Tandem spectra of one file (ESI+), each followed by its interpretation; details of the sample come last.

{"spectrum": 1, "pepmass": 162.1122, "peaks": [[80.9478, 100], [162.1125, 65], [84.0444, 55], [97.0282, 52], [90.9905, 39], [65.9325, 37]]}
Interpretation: The ion is C7H16NO3+. A better scan would help confirm this. Much of the strong signal is not assigned to this ion. The spectrum may be mixed. Elutes at 9.3 min. Collision energy 40.

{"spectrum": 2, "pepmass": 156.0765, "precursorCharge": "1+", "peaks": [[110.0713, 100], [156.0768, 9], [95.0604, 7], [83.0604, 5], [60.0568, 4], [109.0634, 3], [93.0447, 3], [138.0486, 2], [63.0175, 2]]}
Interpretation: Likely histidine, NC(Cc1c[nH]cn1)C(=O)O (C6H9N3O2, [M+H]+). Estimated probability 0.90. Elutes at 9.0 min. Collision energy 40.
Ranked candidates for C6H9N3O2 [M+H]+: histidine, NC(Cc1c[nH]cn1)C(=O)O (90%); not listed (10%)
Assigned peaks: 83.0604: C4H7N2+ from *Cc1c[nH]cn1; 95.0604: C5H7N2+ (loss of CH3NO2); 110.0713: C5H8N3+ histidine immonium; 156.0768: C6H10N3O2+ (precursor)

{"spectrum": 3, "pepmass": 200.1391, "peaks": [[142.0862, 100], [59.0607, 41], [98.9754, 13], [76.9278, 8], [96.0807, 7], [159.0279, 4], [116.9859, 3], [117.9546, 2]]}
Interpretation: Tentative composition C9H18N3O2+. Estimated probability 0.86. Elutes at 6.8 min. Collision energy 40.
Assigned peaks: 59.0607: C2H7N2+; 96.0807: C6H10N+; 142.0862: C7H12NO2+ (loss of C2H6N2)

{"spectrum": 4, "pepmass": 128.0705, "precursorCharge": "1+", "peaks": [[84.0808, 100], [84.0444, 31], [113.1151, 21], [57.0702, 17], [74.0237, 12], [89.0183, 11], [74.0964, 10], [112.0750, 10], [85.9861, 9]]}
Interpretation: Tentative composition C6H10NO2+. Estimated probability 0.78. Elutes at 6.3 min. Collision energy 40.
Assigned peaks: 57.0702: C4H9+ (loss of C2HNO2); 74.0237: C2H4NO2+ (loss of C4H6); 84.0444: C4H6NO+ (loss of C2H4O); 84.0808: C5H10N+ (loss of CO2)

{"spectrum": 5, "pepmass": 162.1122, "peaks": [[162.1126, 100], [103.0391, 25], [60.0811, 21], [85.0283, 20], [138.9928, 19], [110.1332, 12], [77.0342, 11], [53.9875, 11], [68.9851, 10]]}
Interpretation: The ion is C7H16NO3+. A better scan would help confirm this. Estimated probability 0.98. The spectrum may be mixed. Elutes at 13.5 min. Collision energy 40.
Assigned peaks: 60.0811: C3H10N+; 85.0283: C4H5O2+ (loss of C3H11NO); 103.0391: C4H7O3+ (loss of C3H9N); 162.1126: C7H16NO3+ (precursor)

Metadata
Species: Mus musculus
MS platform: Thermo Q Exactive Orbitrap
Study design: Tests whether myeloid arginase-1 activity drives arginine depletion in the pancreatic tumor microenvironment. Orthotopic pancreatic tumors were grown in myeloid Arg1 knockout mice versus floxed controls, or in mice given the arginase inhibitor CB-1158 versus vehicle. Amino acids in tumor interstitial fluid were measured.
Sample metadata: treatment: vehicle (saline, oral gavage); material: tumor interstitial fluid (pancreatic ductal adenocarcinoma); time: 2 hours after treatment; chromatography: HILIC; XBridge Amide (100 x 4.6mm,3.5um)
Data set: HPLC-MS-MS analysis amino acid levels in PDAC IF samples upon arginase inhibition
